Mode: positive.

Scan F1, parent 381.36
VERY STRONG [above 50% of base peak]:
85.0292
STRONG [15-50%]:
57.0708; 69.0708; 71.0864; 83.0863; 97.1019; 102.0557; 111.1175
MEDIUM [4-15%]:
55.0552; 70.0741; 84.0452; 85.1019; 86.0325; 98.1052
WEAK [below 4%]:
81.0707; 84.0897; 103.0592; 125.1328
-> Low-mass fragments fit 111.1175 C8H15+, 102.0557 C4H8NO2+, 97.1019 C7H13+, 85.1019 C6H13+. Formula: undetermined. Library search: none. Retention 8.4 min.

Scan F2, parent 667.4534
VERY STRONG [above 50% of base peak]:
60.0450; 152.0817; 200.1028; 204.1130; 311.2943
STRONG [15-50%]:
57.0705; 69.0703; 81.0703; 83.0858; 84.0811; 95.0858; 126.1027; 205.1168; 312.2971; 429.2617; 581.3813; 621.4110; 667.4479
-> Low-mass fragments fit 152.0817 C7H10N3O+, 95.0858 C7H11+, 84.0811 C5H10N+, 83.0858 C6H11+, 81.0703 C6H9+, 69.0703 C5H9+, 60.0450 C2H6NO+, 57.0705 C4H9+. Possible markers: 84.0811 (lysine or pipecolate immonium). Formula: undetermined. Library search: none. Retention 8.3 min.

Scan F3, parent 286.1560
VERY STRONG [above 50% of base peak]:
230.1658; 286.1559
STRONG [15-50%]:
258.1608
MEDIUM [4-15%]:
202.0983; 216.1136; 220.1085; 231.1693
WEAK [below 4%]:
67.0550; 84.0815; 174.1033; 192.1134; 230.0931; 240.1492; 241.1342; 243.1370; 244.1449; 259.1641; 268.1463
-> Formula: undetermined. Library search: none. Retention 8.4 min.

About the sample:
Species: Euphorbiaceae
Instrument: Q-Exactive Plus
Preparation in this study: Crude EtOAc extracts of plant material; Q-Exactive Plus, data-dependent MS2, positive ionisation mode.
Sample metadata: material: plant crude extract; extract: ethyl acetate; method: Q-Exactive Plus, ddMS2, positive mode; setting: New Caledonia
Title: New Caledonian Euphorbiaceae part1
Repository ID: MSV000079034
